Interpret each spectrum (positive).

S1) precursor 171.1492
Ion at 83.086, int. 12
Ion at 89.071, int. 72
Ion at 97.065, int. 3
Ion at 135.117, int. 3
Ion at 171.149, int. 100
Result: Small ions: 89.071 C3H9N2O+, 83.086 C6H11+. Retention 5.6 min.

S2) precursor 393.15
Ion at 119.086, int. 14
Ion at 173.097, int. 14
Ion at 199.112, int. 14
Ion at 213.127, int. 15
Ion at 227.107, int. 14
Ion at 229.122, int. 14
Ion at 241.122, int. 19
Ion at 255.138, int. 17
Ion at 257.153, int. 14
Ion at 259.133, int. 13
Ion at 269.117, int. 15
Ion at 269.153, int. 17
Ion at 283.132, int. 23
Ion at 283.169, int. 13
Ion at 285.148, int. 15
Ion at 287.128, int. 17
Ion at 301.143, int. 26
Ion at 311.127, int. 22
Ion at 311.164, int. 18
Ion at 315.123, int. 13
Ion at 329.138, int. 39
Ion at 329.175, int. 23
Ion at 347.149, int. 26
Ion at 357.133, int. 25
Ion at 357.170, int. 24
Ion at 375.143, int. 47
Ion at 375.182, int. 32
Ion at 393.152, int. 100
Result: Probably not a sample metabolite as such: calcium adduct ion, CaC15H31NO6S+. Retention 5.6 min.

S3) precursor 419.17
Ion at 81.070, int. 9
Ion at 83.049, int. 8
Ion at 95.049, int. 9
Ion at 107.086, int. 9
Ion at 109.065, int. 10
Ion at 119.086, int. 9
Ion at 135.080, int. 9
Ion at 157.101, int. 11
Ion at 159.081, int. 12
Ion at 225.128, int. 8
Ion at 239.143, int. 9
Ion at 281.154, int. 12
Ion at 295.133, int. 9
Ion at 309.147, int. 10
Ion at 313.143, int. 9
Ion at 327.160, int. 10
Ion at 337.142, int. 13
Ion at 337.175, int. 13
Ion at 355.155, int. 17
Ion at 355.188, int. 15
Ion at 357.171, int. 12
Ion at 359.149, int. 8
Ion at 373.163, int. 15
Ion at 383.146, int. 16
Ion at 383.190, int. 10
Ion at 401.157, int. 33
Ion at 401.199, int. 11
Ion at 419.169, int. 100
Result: Small ions: 157.101 C12H13+, 135.080 C9H11O+, 119.086 C9H11+, 109.065 C7H9O+, 107.086 C8H11+, 95.049 C6H7O+, 83.049 C5H7O+, 81.070 C6H9+. Retention 5.6 min.

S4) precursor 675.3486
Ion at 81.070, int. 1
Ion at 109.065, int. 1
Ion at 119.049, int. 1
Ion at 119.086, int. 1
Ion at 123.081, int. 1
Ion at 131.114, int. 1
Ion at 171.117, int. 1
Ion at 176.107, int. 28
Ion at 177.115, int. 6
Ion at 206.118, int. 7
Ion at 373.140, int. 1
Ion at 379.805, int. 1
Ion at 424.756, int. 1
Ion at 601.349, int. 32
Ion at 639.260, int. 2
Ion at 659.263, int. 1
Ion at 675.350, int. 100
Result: Unassigned. Retention 5.7 min.

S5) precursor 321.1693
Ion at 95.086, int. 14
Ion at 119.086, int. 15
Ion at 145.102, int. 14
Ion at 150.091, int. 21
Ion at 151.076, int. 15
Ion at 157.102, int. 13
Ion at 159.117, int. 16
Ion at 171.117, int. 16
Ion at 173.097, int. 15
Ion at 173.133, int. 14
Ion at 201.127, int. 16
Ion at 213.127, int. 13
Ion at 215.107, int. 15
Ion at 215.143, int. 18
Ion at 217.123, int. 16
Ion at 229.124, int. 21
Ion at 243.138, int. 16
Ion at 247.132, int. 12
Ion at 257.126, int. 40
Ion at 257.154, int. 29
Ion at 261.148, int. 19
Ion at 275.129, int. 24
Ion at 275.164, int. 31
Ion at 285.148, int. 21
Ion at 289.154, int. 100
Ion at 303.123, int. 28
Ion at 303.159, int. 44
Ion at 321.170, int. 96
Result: Small ions: 173.133 C13H17+, 171.117 C13H15+, 159.117 C12H15+, 157.102 C12H13+, 151.076 C9H11O2+, 150.091 C9H12NO+, 119.086 C9H11+, 95.086 C7H11+. Retention 5.7 min.

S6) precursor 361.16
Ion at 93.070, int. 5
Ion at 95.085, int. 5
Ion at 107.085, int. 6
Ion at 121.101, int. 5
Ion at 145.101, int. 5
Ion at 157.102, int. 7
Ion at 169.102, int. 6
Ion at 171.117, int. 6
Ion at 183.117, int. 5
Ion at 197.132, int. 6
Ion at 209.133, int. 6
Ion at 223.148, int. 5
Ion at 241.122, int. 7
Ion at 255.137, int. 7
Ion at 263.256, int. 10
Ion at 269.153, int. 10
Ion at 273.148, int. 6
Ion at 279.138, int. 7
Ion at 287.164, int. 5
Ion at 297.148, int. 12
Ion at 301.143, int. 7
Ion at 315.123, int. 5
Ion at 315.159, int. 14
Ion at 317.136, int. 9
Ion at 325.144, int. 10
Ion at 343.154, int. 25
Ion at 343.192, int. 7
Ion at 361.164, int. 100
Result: Probably not a sample metabolite as such: calcium adduct ion, CaC15H31NO4S+. Retention 5.7 min.

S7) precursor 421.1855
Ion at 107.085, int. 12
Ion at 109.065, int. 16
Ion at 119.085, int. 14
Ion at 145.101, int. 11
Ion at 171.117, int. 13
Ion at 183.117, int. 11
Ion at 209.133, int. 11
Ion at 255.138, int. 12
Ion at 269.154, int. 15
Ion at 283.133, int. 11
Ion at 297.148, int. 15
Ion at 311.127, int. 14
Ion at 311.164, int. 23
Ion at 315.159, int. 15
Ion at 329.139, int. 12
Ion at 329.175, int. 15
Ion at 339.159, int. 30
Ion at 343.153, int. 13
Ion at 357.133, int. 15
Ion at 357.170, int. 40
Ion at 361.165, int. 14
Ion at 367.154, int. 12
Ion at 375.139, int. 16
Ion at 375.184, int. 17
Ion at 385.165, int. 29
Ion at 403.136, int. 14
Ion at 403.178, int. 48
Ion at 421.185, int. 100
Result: Small ions: 171.117 C13H15+, 119.085 C9H11+, 109.065 C7H9O+, 107.085 C8H11+. Retention 5.7 min.

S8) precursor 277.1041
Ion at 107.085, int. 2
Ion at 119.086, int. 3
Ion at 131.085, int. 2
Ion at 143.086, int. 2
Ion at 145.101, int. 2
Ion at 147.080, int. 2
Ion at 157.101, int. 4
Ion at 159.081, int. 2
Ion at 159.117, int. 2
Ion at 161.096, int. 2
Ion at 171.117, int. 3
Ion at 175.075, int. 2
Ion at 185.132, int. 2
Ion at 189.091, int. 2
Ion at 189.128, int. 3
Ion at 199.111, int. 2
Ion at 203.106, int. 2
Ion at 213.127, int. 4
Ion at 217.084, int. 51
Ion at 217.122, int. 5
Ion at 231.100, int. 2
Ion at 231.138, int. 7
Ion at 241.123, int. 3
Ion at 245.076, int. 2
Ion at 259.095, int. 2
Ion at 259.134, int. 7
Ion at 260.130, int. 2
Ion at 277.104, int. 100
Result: Small ions: 119.086 C9H11+. Retention 5.8 min.

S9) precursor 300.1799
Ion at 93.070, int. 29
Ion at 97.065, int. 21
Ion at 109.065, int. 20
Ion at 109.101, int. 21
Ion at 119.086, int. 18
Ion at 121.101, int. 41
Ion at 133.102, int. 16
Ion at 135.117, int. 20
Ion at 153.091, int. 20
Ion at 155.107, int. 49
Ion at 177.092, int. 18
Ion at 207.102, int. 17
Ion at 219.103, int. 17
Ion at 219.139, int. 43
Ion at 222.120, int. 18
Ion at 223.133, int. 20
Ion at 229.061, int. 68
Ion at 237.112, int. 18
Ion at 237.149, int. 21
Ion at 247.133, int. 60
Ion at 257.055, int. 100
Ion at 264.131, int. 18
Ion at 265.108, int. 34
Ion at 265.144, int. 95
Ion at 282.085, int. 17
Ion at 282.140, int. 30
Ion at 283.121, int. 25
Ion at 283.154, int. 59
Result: Small ions: 155.107 C9H15O2+, 135.117 C10H15+, 121.101 C9H13+, 119.086 C9H11+, 109.101 C8H13+, 109.065 C7H9O+, 97.065 C6H9O+, 93.070 C7H9+. Retention 5.8 min.

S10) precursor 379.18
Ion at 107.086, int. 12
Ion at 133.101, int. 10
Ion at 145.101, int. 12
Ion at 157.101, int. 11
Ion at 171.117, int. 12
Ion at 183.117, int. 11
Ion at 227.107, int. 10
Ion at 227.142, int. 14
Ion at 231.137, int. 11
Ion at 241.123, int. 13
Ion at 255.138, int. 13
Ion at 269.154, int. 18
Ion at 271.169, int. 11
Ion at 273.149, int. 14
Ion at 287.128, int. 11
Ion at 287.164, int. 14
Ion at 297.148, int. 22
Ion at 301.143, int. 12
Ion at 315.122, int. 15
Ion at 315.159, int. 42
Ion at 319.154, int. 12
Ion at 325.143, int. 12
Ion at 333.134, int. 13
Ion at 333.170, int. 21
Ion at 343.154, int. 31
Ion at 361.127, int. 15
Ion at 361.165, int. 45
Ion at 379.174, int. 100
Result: Probably not a sample metabolite as such: calcium adduct ion, CaC16H34NO4Cl+. Retention 5.8 min.

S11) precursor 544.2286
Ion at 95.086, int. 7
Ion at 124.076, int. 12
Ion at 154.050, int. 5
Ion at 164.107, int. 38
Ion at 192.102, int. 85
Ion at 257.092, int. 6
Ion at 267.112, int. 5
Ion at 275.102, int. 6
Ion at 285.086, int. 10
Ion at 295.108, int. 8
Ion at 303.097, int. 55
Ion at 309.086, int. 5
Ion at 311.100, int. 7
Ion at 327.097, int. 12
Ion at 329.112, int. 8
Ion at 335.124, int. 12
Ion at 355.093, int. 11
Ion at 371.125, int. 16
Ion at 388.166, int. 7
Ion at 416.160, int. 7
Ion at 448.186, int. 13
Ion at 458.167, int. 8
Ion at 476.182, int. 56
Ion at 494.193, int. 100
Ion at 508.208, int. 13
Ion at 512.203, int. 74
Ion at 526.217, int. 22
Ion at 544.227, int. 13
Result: Small ions: 164.107 C10H14NO+, 154.050 C7H8NO3+, 124.076 C7H10NO+, 95.086 C7H11+. Retention 5.8 min.

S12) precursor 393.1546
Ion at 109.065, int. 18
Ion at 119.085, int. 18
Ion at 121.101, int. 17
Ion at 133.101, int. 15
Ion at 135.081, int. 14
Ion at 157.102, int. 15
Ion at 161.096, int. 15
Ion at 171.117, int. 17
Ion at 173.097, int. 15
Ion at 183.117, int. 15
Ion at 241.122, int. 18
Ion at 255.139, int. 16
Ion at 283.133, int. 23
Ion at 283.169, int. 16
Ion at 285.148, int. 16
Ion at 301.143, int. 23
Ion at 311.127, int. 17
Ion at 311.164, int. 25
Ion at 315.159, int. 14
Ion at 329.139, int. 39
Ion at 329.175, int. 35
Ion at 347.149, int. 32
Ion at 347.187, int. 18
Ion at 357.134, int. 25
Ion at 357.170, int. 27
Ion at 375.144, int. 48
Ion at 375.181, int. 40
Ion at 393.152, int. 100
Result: Small ions: 171.117 C13H15+, 157.102 C12H13+, 135.081 C9H11O+, 121.101 C9H13+, 119.085 C9H11+, 109.065 C7H9O+. Retention 5.8 min.

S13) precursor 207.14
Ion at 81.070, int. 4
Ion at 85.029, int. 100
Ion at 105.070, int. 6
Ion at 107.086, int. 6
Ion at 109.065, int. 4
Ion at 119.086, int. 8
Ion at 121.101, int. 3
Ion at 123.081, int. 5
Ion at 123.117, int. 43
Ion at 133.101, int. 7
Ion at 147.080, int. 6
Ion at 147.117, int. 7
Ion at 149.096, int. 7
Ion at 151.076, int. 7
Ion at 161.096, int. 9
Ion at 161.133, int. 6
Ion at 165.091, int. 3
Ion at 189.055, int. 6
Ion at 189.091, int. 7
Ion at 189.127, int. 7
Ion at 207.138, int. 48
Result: Small ions: 161.133 C12H17+, 151.076 C9H11O2+, 149.096 C10H13O+, 123.117 C9H15+, 123.081 C8H11O+, 119.086 C9H11+, 107.086 C8H11+, 105.070 C8H9+, 85.029 C4H5O2+. Retention 5.9 min.

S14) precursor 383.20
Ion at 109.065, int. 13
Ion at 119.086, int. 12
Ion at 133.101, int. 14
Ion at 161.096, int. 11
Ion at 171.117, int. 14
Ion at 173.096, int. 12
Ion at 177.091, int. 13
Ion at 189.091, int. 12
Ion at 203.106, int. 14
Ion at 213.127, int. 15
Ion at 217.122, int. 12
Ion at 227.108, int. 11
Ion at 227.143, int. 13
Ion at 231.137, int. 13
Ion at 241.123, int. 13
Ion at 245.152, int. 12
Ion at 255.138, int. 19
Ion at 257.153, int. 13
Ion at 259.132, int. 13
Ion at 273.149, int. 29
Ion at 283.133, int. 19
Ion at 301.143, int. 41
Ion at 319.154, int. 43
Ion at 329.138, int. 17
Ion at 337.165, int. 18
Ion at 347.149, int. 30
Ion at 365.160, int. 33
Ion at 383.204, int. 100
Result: Small ions: 171.117 C13H15+, 119.086 C9H11+, 109.065 C7H9O+. Retention 5.9 min.

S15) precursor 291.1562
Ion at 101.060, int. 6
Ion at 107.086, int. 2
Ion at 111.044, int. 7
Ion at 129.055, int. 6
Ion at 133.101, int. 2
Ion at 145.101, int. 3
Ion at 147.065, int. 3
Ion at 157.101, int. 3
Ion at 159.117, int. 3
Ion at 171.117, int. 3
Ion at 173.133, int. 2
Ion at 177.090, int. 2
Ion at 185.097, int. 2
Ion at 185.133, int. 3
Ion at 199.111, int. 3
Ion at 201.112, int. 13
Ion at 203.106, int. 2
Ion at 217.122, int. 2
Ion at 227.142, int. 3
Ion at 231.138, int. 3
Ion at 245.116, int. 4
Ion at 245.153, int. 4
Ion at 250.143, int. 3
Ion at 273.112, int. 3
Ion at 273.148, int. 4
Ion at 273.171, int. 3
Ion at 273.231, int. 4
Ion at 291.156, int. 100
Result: Small ions: 129.055 C6H9O3+, 111.044 C6H7O2+, 107.086 C8H11+, 101.060 C5H9O2+. Retention 5.9 min.

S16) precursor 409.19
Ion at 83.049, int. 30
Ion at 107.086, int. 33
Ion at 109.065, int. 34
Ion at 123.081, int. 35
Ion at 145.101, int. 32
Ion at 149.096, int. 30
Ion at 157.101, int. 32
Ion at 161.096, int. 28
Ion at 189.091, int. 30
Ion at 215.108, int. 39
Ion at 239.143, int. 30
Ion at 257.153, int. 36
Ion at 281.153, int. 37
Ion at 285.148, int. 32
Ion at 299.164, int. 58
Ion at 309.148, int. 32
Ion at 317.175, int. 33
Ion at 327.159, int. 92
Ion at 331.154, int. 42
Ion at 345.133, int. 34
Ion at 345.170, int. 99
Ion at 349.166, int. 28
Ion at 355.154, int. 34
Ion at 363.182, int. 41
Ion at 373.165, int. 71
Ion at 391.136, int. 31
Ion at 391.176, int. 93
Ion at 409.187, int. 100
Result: Probably not a sample metabolite as such: calcium adduct ion, CaC17H36NO5Cl+. Retention 5.9 min.

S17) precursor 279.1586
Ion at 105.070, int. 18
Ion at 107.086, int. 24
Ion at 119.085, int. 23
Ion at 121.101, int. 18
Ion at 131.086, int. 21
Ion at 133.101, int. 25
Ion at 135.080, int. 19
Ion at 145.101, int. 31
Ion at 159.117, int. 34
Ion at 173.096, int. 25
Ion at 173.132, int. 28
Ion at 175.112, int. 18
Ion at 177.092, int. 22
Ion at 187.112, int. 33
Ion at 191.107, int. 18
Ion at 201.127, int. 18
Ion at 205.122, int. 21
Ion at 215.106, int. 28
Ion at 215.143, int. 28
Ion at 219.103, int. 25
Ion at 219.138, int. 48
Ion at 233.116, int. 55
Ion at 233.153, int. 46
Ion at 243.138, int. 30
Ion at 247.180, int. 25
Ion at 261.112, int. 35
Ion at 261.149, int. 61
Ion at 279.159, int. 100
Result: Small ions: 173.132 C13H17+, 159.117 C12H15+, 131.086 C10H11+, 121.101 C9H13+, 119.085 C9H11+, 107.086 C8H11+, 105.070 C8H9+. Retention 5.9 min.

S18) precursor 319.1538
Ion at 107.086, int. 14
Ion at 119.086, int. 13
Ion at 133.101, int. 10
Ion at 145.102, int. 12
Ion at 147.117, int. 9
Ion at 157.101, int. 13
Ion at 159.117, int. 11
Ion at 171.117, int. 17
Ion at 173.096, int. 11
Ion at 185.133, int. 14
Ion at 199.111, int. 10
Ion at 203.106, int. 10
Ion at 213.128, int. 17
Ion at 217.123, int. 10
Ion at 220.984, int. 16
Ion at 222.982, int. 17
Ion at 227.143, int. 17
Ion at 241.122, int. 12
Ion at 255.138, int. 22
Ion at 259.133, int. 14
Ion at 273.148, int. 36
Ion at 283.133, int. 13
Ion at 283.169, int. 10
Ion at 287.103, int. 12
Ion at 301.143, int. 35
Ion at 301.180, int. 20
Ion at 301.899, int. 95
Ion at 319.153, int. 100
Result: Small ions: 171.117 C13H15+, 159.117 C12H15+, 157.101 C12H13+, 147.117 C11H15+, 119.086 C9H11+, 107.086 C8H11+. Retention 6.0 min.

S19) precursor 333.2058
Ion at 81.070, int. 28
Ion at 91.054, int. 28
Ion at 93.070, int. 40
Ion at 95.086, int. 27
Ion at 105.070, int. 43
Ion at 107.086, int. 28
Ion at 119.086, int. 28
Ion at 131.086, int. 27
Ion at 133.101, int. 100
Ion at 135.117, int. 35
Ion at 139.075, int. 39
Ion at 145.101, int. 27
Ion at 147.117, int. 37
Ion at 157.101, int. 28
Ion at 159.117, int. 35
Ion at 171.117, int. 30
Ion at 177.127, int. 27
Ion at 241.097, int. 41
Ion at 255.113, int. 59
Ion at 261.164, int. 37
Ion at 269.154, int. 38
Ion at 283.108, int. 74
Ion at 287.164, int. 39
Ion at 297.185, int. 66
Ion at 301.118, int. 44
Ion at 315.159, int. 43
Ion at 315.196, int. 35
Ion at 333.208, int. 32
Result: Small ions: 171.117 C13H15+, 159.117 C12H15+, 157.101 C12H13+, 147.117 C11H15+, 135.117 C10H15+, 131.086 C10H11+, 119.086 C9H11+, 107.086 C8H11+, 105.070 C8H9+, 95.086 C7H11+, 93.070 C7H9+, 91.054 C7H7+, 81.070 C6H9+. Retention 6.0 min.

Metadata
Source given for the study: environmental samples
Instrument: Q Exactive
Study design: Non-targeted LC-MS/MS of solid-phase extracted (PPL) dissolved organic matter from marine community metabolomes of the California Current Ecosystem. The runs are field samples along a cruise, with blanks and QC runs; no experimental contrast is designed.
Run details: latitude and longitude as deposited: 34.85 N, 121.44 W; extract: PPL solid-phase extraction, methanol elution; material: seawater dissolved organic matter; method: C18 reverse phase, positive ESI, Q Exactive
Data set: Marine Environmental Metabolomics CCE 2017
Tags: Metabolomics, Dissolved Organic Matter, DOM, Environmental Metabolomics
